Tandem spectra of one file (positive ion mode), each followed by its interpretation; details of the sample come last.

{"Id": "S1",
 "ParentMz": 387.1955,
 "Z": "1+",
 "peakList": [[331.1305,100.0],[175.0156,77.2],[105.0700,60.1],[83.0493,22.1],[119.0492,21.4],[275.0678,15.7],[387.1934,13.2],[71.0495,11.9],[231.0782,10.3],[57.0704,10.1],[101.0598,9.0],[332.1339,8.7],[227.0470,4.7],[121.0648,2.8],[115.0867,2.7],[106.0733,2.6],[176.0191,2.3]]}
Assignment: Small ions: 105.0700 C8H9+, 101.0598 C5H9O2+, 83.0493 C5H7O+, 71.0495 C4H7O+, 57.0704 C4H9+. No confident formula. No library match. Observed at 5.5 min.

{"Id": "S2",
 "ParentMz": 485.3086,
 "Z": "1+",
 "peakList": [[485.3087,100.0,"C24H46NaO8+ precursor"],[393.2613,54.6,"C21H38NaO5+ loss of C3H8O3"],[115.0366,17.7,"C3H8NaO3+"],[394.2641,5.2],[162.1120,3.2],[393.2097,1.2],[393.2233,1.2],[234.9261,1.1]]}
Assignment: Best ion formula, uncertain: C24H46NaO8+. This scan alone may not settle the call. Observed at 5.3 min.

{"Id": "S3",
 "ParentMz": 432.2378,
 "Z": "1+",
 "peakList": [[119.0492,100.0,"C8H7O+"],[105.0699,40.2,"C8H9+"],[113.0597,30.2,"C6H9O2+"],[267.1225,19.9,"C14H19O5+"],[249.1122,17.6,"C14H17O4+"],[121.0648,14.0,"C8H9O+"],[131.0702,12.4,"C6H11O3+"],[95.0491,6.2,"C6H7O+"],[69.0338,5.6,"C4H5O+"],[120.0524,5.0],[137.0598,5.0,"C8H9O2+"],[85.0648,4.7,"C5H9O+"],[71.0494,2.9],[83.0492,2.8],[397.3113,2.8],[87.0441,2.7],[93.0700,2.5]]}
Assignment: Ion C24H34NO6+, likely [M+NH4]+ of C24H30O6; structure open. Observed at 5.4 min.

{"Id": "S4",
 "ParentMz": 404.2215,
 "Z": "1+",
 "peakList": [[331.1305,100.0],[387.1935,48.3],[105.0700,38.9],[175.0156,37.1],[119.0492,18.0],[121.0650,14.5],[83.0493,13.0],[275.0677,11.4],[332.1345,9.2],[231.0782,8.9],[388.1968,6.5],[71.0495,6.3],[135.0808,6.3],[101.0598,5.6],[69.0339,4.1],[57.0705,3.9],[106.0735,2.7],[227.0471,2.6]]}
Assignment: Reads as metal adduct ion. Observed at 5.5 min.

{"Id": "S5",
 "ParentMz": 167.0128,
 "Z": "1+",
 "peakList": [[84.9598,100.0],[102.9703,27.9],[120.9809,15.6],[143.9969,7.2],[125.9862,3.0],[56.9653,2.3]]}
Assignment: Reads as inorganic or metal-containing ion. Observed at 5.4 min.

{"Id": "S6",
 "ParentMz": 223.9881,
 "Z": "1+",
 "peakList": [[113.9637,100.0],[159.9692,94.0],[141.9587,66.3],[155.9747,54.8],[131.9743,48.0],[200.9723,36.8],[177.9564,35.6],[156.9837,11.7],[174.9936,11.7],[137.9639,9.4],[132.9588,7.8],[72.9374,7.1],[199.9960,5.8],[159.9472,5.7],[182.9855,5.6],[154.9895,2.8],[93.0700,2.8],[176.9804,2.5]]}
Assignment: Reads as inorganic or metal-containing ion. Observed at 5.2 min.

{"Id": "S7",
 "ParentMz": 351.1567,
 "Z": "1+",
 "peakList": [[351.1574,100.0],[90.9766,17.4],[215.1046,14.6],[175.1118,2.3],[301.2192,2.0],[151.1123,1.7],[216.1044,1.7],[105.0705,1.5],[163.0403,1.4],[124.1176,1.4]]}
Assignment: Best ion formula, uncertain: C20H24NaO4+. This scan alone may not settle the call. Observed at 5.2 min.

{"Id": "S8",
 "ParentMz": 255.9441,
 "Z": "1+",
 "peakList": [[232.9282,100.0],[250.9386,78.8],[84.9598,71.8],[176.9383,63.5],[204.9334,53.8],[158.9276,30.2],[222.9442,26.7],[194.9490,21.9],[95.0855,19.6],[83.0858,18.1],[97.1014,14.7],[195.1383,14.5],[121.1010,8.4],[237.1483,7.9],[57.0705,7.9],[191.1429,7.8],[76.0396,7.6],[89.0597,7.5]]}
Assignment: Reads as inorganic or metal-containing ion. Observed at 5.2 min.

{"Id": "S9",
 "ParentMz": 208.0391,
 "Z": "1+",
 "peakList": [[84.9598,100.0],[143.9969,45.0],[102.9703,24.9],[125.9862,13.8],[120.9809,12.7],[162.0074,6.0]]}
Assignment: Likely calcium adduct ion: CaC7H10N3O2+. Observed at 5.2 min.

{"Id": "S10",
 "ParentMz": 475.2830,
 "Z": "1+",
 "peakList": [[345.2210,100.0,"C17H33N2O3S+"],[457.2729,41.2,"C23H41N2O5S+ loss of H2O"],[250.1798,28.2,"C15H24NO2+"],[86.0602,27.2,"C4H8NO+"],[89.1076,18.5,"C4H13N2+"],[115.0864,18.3,"C5H11N2O+"],[257.1575,17.2,"C14H25O2S+"],[229.1258,17.0,"C12H21O2S+"],[88.0758,15.1,"C4H10NO+"],[169.1049,15.0,"C10H17S+"],[95.0855,14.7,"C7H11+"],[105.0698,14.2,"C8H9+"],[72.0812,14.0,"C4H10N+"],[161.1328,13.1,"C12H17+"],[327.2096,12.6,"C17H31N2O2S+"],[145.0320,9.9,"C6H9O2S+"],[211.1158,9.1,"C12H19OS+"],[81.0701,5.4,"C6H9+"]]}
Assignment: Ion C23H43N2O6S+, likely [M+H]+ of C23H42N2O6S; structure open. Observed at 5.1 min.

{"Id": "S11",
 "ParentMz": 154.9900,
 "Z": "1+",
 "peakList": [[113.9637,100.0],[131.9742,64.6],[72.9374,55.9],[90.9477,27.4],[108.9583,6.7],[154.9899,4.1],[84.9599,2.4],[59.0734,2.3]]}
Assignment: Reads as inorganic or metal-containing ion. Observed at 5.3 min.

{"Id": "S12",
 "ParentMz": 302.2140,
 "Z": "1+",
 "peakList": [[165.1639,100.0,"C12H21+"],[189.1638,69.8,"C14H21+"],[95.0855,49.3,"C7H11+"],[109.1012,44.0,"C8H13+"],[81.0700,40.7,"C6H9+"],[207.1744,36.0,"C14H23O+ loss of C2H9NOS"],[133.1012,22.3,"C10H13+"],[67.0546,19.3,"C5H7+"],[83.0856,18.7,"C6H11+"],[69.0702,17.8,"C5H9+"],[285.1879,16.6,"C16H29O2S+ loss of NH3"],[123.1168,15.9,"C9H15+"],[119.0856,14.6,"C9H11+"],[107.0855,13.8,"C8H11+"],[97.1012,13.4,"C7H13+"],[163.1481,11.1,"C12H19+"],[147.1168,10.7,"C11H15+"],[93.0699,8.7,"C7H9+"]]}
Assignment: Best ion formula, uncertain: C16H32NO2S+. Observed at 5.2 min.

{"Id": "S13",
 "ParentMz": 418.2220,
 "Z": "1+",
 "peakList": [[119.0492,100.0,"C8H7O+"],[105.0699,39.4,"C8H9+"],[113.0597,22.7,"C6H9O2+"],[121.0649,16.0,"C8H9O+"],[267.1227,15.4,"C14H19O5+"],[249.1122,13.5,"C14H17O4+"],[131.0702,11.5,"C6H11O3+"],[137.0597,6.7,"C8H9O2+"],[90.9766,5.9],[95.0489,5.8,"C6H7O+"],[69.0338,5.6,"C4H5O+"],[120.0529,4.2],[71.0494,4.0,"C4H7O+"],[85.0648,3.9],[129.0545,2.5],[106.0733,2.4],[93.0699,2.4],[147.0653,2.4]]}
Assignment: Ion C23H32NO6+, likely [M+NH4]+ of C23H28O6; structure open. Observed at 5.4 min.

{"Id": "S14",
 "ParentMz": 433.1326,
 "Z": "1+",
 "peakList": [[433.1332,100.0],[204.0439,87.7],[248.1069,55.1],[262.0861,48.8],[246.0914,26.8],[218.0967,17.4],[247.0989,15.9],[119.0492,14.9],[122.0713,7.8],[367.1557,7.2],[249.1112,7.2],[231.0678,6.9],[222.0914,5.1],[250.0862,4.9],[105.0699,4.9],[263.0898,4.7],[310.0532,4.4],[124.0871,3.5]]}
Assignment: Candidate ion formulas, none certain: C23H21N4O3S+ 0.56. Assuming C23H21N4O3S+: main product ions: 367.1557 C23H19N4O+, 310.0532 C17H12NO3S+, 262.0861 C17H12NO2+, 250.0862 C16H12NO2+, 124.0871 C6H10N3+, 122.0713 C6H8N3+, 119.0492 C8H7O+, 105.0699 C8H9+. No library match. Observed at 5.4 min.

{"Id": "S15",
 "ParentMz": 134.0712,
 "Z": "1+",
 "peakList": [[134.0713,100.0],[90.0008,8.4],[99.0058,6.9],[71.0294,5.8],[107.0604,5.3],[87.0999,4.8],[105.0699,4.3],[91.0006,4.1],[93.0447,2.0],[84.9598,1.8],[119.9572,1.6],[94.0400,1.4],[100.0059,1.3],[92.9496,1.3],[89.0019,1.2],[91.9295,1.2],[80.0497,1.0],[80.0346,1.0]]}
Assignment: Ion C7H8N3+, likely [M+H]+ of C7H7N3; structure open. Observed at 5.4 min.

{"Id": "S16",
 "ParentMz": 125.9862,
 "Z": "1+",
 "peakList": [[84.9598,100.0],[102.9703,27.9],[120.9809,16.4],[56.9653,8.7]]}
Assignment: Likely calcium adduct ion: CaC3H4NO2+. Observed at 5.5 min.

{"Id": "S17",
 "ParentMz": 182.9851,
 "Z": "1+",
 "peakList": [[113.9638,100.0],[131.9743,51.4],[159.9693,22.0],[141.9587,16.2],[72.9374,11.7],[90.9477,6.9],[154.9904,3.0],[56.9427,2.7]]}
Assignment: Reads as inorganic or metal-containing ion. Observed at 5.4 min.

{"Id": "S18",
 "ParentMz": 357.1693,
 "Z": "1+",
 "peakList": [[105.0700,100.0,"C8H9+"],[85.0285,19.7,"C4H5O2+"],[90.9768,15.8],[220.9347,7.7],[121.0648,5.4,"C8H9O+"],[106.0733,4.9],[60.0812,2.2],[288.9220,2.2],[57.0341,2.0]]}
Assignment: Ion C21H25O5+, likely [M+H]+ of C21H24O5; structure open. Observed at 5.4 min.
Possible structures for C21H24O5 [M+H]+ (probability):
- 0.14 Cc1ccc(C2OC(CO)C3OC(c4ccc(C)cc4)OCC3O2)cc1 (in silico)
- 0.86 not listed

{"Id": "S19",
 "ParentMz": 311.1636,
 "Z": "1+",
 "peakList": [[119.0492,100.0,"C8H7O+"],[131.0856,32.2,"C10H11+"],[105.0697,18.9,"C8H9+"],[157.1014,17.6,"C12H13+"],[209.1178,14.5,"C12H17O3+"],[237.1123,13.8],[175.1120,8.8,"C12H15O+"],[142.0781,4.0],[288.9270,3.9],[246.9054,3.2],[81.0702,2.9],[120.0522,2.5],[91.0542,2.5],[137.0598,2.4],[123.0414,2.3],[147.1157,2.2],[156.0111,2.1]]}
Assignment: Best ion formula, uncertain: C20H23O3+. This scan alone may not settle the call. Observed at 5.2 min.

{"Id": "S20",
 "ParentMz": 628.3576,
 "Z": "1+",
 "peakList": [[104.1071,100.0,"C5H14NO+"],[86.0966,47.8,"C5H12N+"],[445.2938,44.8],[569.2885,40.9],[146.9818,31.6,"C2H5NaO4P+"],[427.2811,22.8],[81.0700,15.5,"C6H9+"],[341.3060,8.9,"C21H41O3+"],[57.0704,8.4,"C4H9+"],[551.2730,6.1],[179.1439,6.1,"C12H19O+"],[95.0858,6.0,"C7H11+"],[446.2993,5.9],[91.0542,5.6,"C7H7+"],[71.0860,4.7,"C5H11+"],[569.3705,4.2],[67.0546,4.2,"C5H7+"],[220.2499,4.1]]}
Assignment: Tentatively the lipid PC 22:2;O (C30H56NO9P, [M+Na]+). Observed at 5.4 min.

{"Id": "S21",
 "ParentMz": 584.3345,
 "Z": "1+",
 "peakList": [[184.0735,100.0,"C5H15NO4P+"],[104.1070,53.9,"C5H14NO+"],[86.0963,19.3,"C5H12N+"],[185.0764,4.7],[60.0812,4.1,"C3H10N+"],[566.3229,3.5],[105.1106,3.4],[403.2750,2.9],[87.0999,2.8],[428.1755,2.8],[116.8426,2.5],[124.9997,2.4],[51.9960,2.2]]}
Assignment: Tentatively the lipid LPC 22:6;O (C30H50NO8P, [M+H]+). Observed at 5.2 min.

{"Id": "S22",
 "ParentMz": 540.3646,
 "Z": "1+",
 "peakList": [[184.0734,100.0,"C5H15NO4P+"],[104.1070,98.4,"C5H14NO+"],[86.0964,18.0,"C5H12N+"],[540.3674,16.3,"C26H55NO8P+ precursor"],[522.3542,5.9,"C26H53NO7P+ loss of H2O"],[60.0812,5.2,"C3H10N+"],[124.9998,4.8,"C2H6O4P+"],[185.0758,2.2]]}
Assignment: Ion C26H55NO8P+, likely [M+H]+ of C26H54NO8P; structure open. Class: Glycerophospholipids. Observed at 5.3 min.

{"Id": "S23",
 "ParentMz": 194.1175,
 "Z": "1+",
 "peakList": [[194.1175,100.0,"C11H16NO2+ precursor"],[135.0440,56.6,"C8H7O2+ loss of C3H9N"],[58.0656,15.6,"C3H8N+"],[107.0490,2.6,"C7H7O+ loss of C4H9NO"],[89.0597,2.2],[136.0473,1.8]]}
Assignment: Tentatively (4-carboxyphenyl)methyl-trimethylazanium, C[N+](C)(C)Cc1ccc(C(=O)O)cc1 (C11H16NO2, [M]+). Observed at 5.3 min.
Possible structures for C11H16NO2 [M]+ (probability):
- 0.58 (4-carboxyphenyl)methyl-trimethylazanium, C[N+](C)(C)Cc1ccc(C(=O)O)cc1
- 0.06 (3-carboxyphenyl)methyl-trimethylazanium, C[N+](C)(C)Cc1cccc(C(=O)O)c1
- 0.36 not listed

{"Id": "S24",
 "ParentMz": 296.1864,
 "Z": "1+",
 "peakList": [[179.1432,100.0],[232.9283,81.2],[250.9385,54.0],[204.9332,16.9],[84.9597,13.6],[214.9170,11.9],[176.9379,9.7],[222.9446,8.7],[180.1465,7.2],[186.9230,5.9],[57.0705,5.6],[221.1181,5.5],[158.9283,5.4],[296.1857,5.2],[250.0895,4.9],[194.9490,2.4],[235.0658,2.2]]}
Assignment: Best ion formula, uncertain: C16H26NO4+. Some main peaks are unassigned, so the spectrum may be mixed. Observed at 5.5 min.

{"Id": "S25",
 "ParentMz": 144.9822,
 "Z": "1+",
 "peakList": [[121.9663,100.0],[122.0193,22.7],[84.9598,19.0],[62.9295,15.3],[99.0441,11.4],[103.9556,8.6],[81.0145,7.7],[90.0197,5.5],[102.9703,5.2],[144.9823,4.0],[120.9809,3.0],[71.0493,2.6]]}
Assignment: Reads as inorganic or metal-containing ion. Observed at 5.5 min.
